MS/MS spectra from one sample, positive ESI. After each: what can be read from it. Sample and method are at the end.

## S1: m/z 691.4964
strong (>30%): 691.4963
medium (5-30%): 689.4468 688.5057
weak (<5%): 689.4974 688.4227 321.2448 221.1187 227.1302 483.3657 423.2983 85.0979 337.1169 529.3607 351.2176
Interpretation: Ion formula probably C35H72NaO11+. This ion alone may not settle the call. tR 328 s.

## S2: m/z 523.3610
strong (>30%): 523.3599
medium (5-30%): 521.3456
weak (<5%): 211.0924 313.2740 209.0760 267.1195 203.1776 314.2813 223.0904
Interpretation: Ion formula probably C28H52NaO7+. tR 331 s.

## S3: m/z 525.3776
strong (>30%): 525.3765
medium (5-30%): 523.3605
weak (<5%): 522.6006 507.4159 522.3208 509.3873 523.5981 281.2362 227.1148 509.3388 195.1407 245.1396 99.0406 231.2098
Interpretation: Ion formula probably C28H54NaO7+. This scan alone may not settle the call. tR 332 s.

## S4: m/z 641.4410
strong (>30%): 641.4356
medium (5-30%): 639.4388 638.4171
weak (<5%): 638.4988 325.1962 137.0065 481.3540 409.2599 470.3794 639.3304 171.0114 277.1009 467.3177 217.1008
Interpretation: No formula scored well. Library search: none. tR 334 s.

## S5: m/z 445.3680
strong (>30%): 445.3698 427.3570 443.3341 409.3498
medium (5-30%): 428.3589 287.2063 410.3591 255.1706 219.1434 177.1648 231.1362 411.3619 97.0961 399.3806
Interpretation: Ion formula probably C29H49O3+. tR 336 s.

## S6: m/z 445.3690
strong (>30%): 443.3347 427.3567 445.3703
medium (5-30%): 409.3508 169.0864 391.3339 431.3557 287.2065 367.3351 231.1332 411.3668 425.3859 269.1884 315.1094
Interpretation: Ion formula probably C29H49O3+. This scan alone may not settle the call. tR 337 s.

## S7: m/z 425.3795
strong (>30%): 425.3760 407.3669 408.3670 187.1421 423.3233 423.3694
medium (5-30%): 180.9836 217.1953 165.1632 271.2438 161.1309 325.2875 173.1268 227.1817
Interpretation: Ion formula probably C30H49O+. tR 338 s.

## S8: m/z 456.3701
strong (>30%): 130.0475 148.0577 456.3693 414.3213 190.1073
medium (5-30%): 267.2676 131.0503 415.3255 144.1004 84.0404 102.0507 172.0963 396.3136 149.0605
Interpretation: C26H50NO5+; most likely C26H49NO5 as [M+H]+. No structure assigned. tR 338 s.

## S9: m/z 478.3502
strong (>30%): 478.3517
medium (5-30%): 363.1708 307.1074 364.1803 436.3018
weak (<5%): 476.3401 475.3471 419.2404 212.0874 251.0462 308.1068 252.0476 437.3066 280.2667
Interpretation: Composition C26H49NNaO5+; not identified further. This ion alone may not settle the call. tR 339 s.

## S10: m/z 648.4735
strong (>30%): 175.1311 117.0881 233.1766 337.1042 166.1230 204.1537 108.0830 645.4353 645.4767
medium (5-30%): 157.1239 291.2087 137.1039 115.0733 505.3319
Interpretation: No formula scored well. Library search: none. tR 339 s.

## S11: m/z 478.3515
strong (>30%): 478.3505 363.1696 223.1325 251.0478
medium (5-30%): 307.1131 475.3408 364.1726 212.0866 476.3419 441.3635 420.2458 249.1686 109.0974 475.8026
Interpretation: Ion formula probably C26H49NNaO5+. This ion alone may not settle the call. tR 340 s.

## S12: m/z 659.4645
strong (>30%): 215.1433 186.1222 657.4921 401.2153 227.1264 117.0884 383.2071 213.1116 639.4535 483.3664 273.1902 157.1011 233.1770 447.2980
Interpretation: Mass differences fit HF to 639.4535. Fragments with one fitting formula: 157.1011 C12H13+. No formula scored well. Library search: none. tR 340 s.

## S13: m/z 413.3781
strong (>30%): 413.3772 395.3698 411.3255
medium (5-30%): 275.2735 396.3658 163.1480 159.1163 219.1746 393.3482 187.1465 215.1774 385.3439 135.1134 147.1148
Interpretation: Ion formula probably C29H49O+. tR 341 s.

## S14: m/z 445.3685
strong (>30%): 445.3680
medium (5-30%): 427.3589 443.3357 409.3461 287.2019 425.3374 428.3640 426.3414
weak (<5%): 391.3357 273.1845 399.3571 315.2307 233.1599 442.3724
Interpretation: Ion formula probably C29H49O3+. tR 343 s.

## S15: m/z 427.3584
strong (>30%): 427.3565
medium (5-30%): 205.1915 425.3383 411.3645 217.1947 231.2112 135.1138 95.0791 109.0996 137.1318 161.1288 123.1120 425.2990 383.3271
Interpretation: Ion formula probably C29H47O2+. tR 343 s.

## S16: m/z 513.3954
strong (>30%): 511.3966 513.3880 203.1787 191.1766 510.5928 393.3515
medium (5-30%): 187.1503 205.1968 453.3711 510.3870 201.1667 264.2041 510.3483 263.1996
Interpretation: Ion formula probably C33H53O4+. Some main peaks are unassigned, so the spectrum may be mixed. tR 344 s.

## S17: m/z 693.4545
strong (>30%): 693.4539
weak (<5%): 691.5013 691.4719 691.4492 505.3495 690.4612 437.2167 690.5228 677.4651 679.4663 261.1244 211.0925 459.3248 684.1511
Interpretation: Composition C37H66NaO10+; not identified further. This ion alone may not settle the call. tR 345 s.

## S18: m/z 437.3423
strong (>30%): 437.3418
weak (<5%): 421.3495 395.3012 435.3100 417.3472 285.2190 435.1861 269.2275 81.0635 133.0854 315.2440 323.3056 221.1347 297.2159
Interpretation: Ion formula probably C30H45O2+. This scan alone may not settle the call. tR 345 s.

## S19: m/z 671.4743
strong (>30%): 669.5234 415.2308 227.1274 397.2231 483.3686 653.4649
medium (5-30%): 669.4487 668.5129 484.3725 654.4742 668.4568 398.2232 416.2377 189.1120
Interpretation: Composition C37H67O10+; not identified further. This scan alone may not settle the call. Confidence 0.97. tR 346 s.
Annotated peaks: 189.1120 C9H17O4+; 227.1274 C12H19O4+; 397.2231 C21H33O7+; 415.2308 C21H35O8+; 483.3686 C28H51O6+; 653.4649 C37H65O9+ (H2O lost)

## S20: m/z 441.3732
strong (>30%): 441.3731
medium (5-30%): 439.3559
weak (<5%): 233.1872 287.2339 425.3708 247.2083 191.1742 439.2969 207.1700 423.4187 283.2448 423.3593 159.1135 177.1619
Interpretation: Ion formula probably C30H49O2+. tR 346 s.

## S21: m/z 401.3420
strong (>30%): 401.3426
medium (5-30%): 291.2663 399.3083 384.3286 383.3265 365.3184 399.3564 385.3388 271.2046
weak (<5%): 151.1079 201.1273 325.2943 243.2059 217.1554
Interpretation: Ion formula probably C27H45O2+. tR 346 s.

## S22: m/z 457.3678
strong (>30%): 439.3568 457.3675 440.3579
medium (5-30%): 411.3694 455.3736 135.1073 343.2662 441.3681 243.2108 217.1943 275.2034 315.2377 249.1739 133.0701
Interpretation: C30H49O3+; most likely C30H48O3 as [M+H]+. No structure assigned. Confidence 0.82. tR 347 s.
Annotated peaks: 217.1943 C16H25+; 243.2108 C18H27+; 439.3568 C30H47O2+ (H2O lost); 457.3675 C30H49O3+ (precursor)

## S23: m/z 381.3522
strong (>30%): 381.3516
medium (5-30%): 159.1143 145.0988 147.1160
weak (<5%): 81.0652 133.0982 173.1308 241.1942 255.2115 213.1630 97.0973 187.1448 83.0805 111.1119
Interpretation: Ion formula probably C28H45+. This scan alone may not settle the call. tR 350 s.

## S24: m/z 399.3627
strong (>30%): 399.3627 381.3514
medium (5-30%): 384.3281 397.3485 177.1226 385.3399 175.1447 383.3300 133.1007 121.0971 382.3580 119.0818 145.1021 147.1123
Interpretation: Ion formula probably C28H47O+. tR 351 s.

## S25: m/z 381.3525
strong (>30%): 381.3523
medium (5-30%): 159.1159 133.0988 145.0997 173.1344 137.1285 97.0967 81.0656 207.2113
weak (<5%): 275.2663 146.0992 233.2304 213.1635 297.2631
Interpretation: Ion formula probably C28H45+. This scan alone may not settle the call. tR 351 s.

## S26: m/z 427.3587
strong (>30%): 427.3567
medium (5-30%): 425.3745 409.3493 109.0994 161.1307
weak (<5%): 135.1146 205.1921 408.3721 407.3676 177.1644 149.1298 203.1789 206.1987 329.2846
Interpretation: Ion formula probably C29H47O2+. tR 354 s.

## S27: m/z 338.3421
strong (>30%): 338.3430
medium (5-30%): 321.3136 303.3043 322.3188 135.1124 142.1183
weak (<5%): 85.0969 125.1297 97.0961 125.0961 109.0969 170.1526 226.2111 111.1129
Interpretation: Probably FA 22:1 amide, C22H43NO, as [M+H]+. tR 354 s.

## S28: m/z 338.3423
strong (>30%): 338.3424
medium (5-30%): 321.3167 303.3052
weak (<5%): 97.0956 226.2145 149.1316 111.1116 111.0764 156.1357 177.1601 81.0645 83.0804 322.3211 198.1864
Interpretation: Probably FA 22:1 amide, C22H43NO, as [M+H]+. Confidence 0.89. tR 355 s.
Annotated peaks: 149.1316 C11H17+; 198.1864 C12H24NO+; 226.2145 C14H28NO+; 303.3052 C22H39+ (H2O + NH3 lost); 321.3167 C22H41O+ (NH3 lost); 338.3424 C22H44NO+ (precursor)

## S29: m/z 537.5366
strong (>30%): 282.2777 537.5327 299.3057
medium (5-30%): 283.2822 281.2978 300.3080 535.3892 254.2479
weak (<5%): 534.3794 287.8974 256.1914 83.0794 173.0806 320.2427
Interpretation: Tentatively N-[2-(hexadecanoylamino)ethyl]hexadecanamide, CCCCCCCCCCCCCCCC(=O)NCCNC(=O)CCCCCCCCCCCCCCC or a related isomer (C34H68N2O2, [M+H]+). This scan alone may not settle the call. Confidence 0.62. tR 359 s.
Possible structures for C34H68N2O2 [M+H]+ (probability): N-[2-(hexadecanoylamino)ethyl]hexadecanamide, CCCCCCCCCCCCCCCC(=O)NCCNC(=O)CCCCCCCCCCCCCCC 0.62; other 0.38
Annotated peaks: 254.2479 C16H32NO+; 282.2777 C18H36NO+; 299.3057 C18H39N2O+; 537.5327 C34H69N2O2+ (precursor)

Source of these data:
Species: Homo sapiens
Instrument: maXis
This injection: clinical group: healthy; material: skin
Title: DrugMetabolism
Tags: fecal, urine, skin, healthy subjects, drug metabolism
